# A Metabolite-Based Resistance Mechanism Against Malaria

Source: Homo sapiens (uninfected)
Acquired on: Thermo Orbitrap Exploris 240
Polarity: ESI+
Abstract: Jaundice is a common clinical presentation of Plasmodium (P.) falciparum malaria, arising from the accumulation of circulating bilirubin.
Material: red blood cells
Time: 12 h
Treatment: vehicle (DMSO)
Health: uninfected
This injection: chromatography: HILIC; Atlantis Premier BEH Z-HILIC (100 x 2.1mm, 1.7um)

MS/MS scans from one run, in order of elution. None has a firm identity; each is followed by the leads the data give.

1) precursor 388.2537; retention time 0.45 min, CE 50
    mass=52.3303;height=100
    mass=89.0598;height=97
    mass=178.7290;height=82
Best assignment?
Best ion formula, uncertain: C16H38NO9+. This scan alone may not settle the call. Much of the strong signal is not assigned to this ion. The spectrum may be mixed.

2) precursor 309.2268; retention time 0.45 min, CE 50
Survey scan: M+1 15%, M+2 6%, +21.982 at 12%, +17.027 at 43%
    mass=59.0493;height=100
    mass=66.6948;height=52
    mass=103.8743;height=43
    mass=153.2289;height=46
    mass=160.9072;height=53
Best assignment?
Best ion formula, uncertain: C15H33O6+. Much of the strong signal is not assigned to this ion.

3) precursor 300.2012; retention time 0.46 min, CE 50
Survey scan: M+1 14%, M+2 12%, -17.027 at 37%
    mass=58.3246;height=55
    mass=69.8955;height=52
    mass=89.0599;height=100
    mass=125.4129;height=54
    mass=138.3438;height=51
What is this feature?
Best ion formula, uncertain: C12H30NO7+. This scan alone may not settle the call. Much of the strong signal is not assigned to this ion.

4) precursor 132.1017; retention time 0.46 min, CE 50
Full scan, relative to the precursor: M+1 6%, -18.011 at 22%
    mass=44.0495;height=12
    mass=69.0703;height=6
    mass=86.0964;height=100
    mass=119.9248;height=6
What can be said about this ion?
[M+H]+ of C6H13NO2; probably Leucine, CC(C)CC(N)C(=O)O or a near isomer.
Chance of each structure for C6H13NO2 [M+H]+: Leucine, CC(C)CC(N)C(=O)O 0.82; something else 0.18
Annotated peaks: m/z 86.0964 C5H12N+ (CH2O2 lost); m/z 69.0703 C5H9+ (CH5NO2 lost); m/z 44.0495 C2H6N+ (C4H8O2 lost)

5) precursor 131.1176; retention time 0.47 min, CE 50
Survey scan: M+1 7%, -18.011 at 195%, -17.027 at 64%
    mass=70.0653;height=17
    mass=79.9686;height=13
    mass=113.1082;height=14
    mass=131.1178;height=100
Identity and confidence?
C6H15N2O+; most likely C6H14N2O as [M+H]+. No structure assigned.
Chance of each structure for C6H14N2O [M+H]+: 1-Piperazineethanol, OCCN1CCNCC1 0.06; 1-aminoazepan-3-ol, NN1CCCCC(O)C1 (in silico) 0.04; something else 0.90
Annotated peaks: m/z 131.1178 precursor; m/z 113.1082 C6H13N2+ (H2O lost); m/z 70.0653 C4H8N+ (C2H7NO lost)

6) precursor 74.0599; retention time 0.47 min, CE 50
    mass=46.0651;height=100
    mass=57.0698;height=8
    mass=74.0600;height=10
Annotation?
C3H8NO+; most likely C3H7NO as [M+H]+. No structure assigned. The spectrum may be mixed.
Chance of each structure for C3H7NO [M+H]+: Dimethylformamide, CN(C)C=O 0.49; N-Methylacetamide, CNC(C)=O 0.11; something else 0.40
Annotated peaks: m/z 74.0600 precursor; m/z 46.0651 C2H8N+ (CO lost)

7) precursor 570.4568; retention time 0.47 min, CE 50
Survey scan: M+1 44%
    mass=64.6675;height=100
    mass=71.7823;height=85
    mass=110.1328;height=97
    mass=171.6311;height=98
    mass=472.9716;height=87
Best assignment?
Best ion formula, uncertain: C29H64NO9+. This scan alone may not settle the call. Much of the strong signal is not assigned to this ion.

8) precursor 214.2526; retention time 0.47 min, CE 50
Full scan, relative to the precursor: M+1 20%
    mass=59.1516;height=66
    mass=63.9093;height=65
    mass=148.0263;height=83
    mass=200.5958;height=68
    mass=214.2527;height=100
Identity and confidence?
Best ion formula, uncertain: C14H32N+. This scan alone may not settle the call. Much of the strong signal is not assigned to this ion.

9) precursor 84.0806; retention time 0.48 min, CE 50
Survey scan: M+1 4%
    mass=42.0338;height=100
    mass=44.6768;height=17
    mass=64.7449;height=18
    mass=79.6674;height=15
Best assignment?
Ion formula C5H10N+; adduct and structure open. This scan alone may not settle the call.
Annotated peaks: m/z 42.0338 C2H4N+ (C3H6 lost)

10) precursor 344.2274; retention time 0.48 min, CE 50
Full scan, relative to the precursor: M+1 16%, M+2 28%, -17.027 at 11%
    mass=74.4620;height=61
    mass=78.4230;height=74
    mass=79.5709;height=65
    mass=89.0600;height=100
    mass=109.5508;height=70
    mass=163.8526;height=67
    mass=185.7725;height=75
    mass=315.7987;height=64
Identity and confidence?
[M+NH4]+ of C14H30O8; best candidate, uncertain: heptaethylene glycol, OCCOCCOCCOCCOCCOCCOCCO. Much of the strong signal is not assigned to this ion.

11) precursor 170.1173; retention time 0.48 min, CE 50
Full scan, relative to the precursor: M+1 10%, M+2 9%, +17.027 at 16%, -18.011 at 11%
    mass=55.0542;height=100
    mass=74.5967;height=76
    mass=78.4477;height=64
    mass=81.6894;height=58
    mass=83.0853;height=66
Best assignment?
Ion formula C9H16NO2+; adduct and structure open.

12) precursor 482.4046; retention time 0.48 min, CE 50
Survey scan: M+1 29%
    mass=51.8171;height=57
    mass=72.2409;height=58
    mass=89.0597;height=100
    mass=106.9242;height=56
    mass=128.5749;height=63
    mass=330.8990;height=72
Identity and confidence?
Ion formula C25H56NO7+; adduct and structure open. This scan alone may not settle the call. Much of the strong signal is not assigned to this ion.

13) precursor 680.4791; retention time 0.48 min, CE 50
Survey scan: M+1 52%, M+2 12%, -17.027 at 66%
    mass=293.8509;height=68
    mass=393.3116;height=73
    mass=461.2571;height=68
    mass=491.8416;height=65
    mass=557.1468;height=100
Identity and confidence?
Best ion formula, uncertain: C42H67NO4P+. Another ion of the same compound would help confirm this. Much of the strong signal is not assigned to this ion.

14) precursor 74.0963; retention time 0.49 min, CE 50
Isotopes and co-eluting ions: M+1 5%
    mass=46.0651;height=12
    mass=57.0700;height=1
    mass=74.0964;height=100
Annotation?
Ion formula C4H12N+; adduct and structure open. Likely class: Organonitrogen compounds. Possibly formed in the source.
Annotated peaks: m/z 74.0964 precursor; m/z 57.0700 C4H9+ (NH3 lost); m/z 46.0651 C2H8N+ (C2H4 lost)

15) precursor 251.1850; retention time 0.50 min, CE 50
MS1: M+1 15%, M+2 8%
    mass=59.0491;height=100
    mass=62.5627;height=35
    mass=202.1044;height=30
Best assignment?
Ion formula C12H27O5+; adduct and structure open. This scan alone may not settle the call.
Chance of each structure for C12H26O5 [M+H]+: Tetrapropylene glycol, CC(O)COC(C)COC(C)COC(C)CO 0.30; something else 0.70
Annotated peaks: m/z 59.0491 C3H7O+ (C9H20O4 lost)

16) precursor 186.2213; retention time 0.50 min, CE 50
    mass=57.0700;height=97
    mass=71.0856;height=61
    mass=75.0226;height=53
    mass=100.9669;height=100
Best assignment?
Ion formula C12H28N+; adduct and structure open. Likely class: Organonitrogen compounds. The spectrum may be mixed.
Annotated peaks: m/z 71.0856 C5H11+ (C7H17N lost); m/z 57.0700 C4H9+ (C8H19N lost)

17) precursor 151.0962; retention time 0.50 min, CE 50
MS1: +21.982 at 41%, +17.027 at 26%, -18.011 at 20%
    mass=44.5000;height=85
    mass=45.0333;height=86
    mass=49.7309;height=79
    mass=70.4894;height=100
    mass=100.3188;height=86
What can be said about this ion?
Ion formula C6H15O4+; adduct and structure open. This scan alone may not settle the call. Much of the strong signal is not assigned to this ion.

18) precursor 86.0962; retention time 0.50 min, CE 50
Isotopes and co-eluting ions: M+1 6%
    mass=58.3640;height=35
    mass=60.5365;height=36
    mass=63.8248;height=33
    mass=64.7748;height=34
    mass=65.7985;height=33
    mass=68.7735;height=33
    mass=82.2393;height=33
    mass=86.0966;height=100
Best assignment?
Ion formula C5H12N+; adduct and structure open. This scan alone may not settle the call. Much of the strong signal is not assigned to this ion.

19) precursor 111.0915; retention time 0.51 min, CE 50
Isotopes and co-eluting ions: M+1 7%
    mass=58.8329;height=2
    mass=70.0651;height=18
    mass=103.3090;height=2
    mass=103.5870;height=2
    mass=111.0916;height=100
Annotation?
Ion formula C6H11N2+; adduct and structure open. This scan alone may not settle the call.
Annotated peaks: m/z 111.0916 precursor; m/z 70.0651 C4H8N+ (C2H3N lost)

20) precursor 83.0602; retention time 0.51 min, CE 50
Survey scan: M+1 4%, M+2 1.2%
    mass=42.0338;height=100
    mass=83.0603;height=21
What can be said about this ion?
Ion formula C4H7N2+; adduct and structure open. This scan alone may not settle the call.
Annotated peaks: m/z 83.0603 precursor; m/z 42.0338 C2H4N+ (C2H3N lost)

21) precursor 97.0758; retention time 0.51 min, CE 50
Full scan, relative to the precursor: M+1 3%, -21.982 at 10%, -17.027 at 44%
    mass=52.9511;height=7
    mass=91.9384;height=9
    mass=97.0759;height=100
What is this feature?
Ion formula C5H9N2+; adduct and structure open. This scan alone may not settle the call.

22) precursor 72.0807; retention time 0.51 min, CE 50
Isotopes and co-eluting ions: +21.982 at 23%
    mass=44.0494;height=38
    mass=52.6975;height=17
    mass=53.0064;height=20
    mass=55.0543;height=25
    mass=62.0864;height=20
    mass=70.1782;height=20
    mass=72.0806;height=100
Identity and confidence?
C4H10N+; most likely C4H9N as [M+H]+. No structure assigned.

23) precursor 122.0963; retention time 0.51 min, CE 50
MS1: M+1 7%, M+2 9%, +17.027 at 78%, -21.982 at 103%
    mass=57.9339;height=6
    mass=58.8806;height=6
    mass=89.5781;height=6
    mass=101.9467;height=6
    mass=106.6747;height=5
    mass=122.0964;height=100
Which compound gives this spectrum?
Ion formula C8H12N+; adduct and structure open. This scan alone may not settle the call.

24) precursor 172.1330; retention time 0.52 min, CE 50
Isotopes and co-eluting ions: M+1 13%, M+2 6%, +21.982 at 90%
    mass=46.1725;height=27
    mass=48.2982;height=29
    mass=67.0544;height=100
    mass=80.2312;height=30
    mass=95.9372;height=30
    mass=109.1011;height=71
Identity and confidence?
Ion formula C9H18NO2+; adduct and structure open.
Annotated peaks: m/z 109.1011 C8H13+ (CH5NO2 lost); m/z 67.0544 C5H7+ (C4H11NO2 lost)

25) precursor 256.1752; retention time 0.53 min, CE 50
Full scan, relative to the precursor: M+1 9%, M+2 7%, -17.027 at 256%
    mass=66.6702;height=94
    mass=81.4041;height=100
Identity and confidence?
Best ion formula, uncertain: C10H26NO6+. Another ion of the same compound would help confirm this.

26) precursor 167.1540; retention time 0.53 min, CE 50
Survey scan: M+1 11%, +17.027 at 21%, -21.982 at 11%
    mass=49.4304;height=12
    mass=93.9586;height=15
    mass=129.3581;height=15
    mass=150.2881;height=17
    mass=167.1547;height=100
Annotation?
Ion formula C10H19N2+; adduct and structure open. This scan alone may not settle the call.

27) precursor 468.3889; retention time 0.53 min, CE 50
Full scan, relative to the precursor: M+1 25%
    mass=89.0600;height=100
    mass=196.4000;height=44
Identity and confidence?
Best ion formula, uncertain: C24H54NO7+. This scan alone may not settle the call.
Chance of each structure for C24H50O7 [M+NH4]+: Hexaethylene glycol monododecyl ether, CCCCCCCCCCCCOCCOCCOCCOCCOCCOCCO 0.17; something else 0.83

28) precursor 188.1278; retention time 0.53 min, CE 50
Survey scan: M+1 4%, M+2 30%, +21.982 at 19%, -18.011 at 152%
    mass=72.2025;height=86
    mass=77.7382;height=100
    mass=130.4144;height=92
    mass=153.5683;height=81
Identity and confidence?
Ion formula C9H18NO3+; adduct and structure open. This scan alone may not settle the call. Much of the strong signal is not assigned to this ion.

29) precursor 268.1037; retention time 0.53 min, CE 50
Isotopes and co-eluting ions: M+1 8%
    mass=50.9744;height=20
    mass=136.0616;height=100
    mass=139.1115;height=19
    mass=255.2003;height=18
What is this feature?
Best ion formula, uncertain: C10H14N5O4+.
Chance of each structure for C10H13N5O4 [M+H]+: 2-(hydroxymethyl)-5-(2-imino-1H-purin-9-yl)oxolane-3,4-diol, N=c1nc2c(c[nH]1)ncn2C1OC(CO)C(O)C1O 0.15; Adenosine, Nc1ncnc2c1ncn2C1OC(CO)C(O)C1O 0.04; something else 0.81
Annotated peaks: m/z 136.0616 C5H6N5+ (C5H8O4 lost)

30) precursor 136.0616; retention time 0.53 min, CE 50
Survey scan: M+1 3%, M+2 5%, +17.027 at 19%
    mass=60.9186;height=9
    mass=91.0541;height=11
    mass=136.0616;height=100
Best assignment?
Ion formula C5H6N5+; adduct and structure open. This scan alone may not settle the call.

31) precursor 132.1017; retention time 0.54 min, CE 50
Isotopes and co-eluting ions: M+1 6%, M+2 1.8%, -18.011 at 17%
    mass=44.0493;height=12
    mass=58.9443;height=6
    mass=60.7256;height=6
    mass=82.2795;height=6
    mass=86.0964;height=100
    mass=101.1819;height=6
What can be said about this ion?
C6H14NO2+; most likely C6H13NO2 as [M+H]+. No structure assigned.
Chance of each structure for C6H13NO2 [M+H]+: Isoleucine, CCC(C)C(N)C(=O)O 0.30; Leucine, CC(C)CC(N)C(=O)O 0.04; something else 0.66
Annotated peaks: m/z 86.0964 C5H12N+ (CH2O2 lost); m/z 44.0493 C2H6N+ (C4H8O2 lost)

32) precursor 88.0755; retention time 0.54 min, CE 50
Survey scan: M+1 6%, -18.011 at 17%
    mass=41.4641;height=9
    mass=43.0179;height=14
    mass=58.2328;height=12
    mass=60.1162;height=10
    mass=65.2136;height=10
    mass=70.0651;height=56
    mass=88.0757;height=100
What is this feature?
C4H10NO+; most likely C4H9NO as [M+H]+. No structure assigned.
Chance of each structure for C4H9NO [M+H]+: Dimethylacetamide, CC(=O)N(C)C 0.12; 3-aminobutan-2-one, CC(=O)C(C)N 0.07; pyrrolidin-3-ol, OC1CCNC1 0.04; 2-(1-Aziridinyl)ethanol, OCCN1CC1 0.03; something else 0.74
Annotated peaks: m/z 88.0757 precursor; m/z 70.0651 C4H8N+ (H2O lost); m/z 43.0179 C2H3O+ (C2H7N lost)

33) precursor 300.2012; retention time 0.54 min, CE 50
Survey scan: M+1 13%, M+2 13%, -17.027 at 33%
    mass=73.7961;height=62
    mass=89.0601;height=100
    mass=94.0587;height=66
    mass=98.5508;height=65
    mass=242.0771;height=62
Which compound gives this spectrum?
Best ion formula, uncertain: C12H30NO7+. This scan alone may not settle the call. Much of the strong signal is not assigned to this ion.

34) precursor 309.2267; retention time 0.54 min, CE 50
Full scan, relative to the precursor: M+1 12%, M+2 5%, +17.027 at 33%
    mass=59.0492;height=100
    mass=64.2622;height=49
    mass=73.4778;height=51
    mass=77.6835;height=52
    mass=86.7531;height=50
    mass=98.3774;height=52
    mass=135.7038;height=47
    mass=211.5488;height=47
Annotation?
Ion formula C15H33O6+; adduct and structure open. This scan alone may not settle the call. Much of the strong signal is not assigned to this ion.
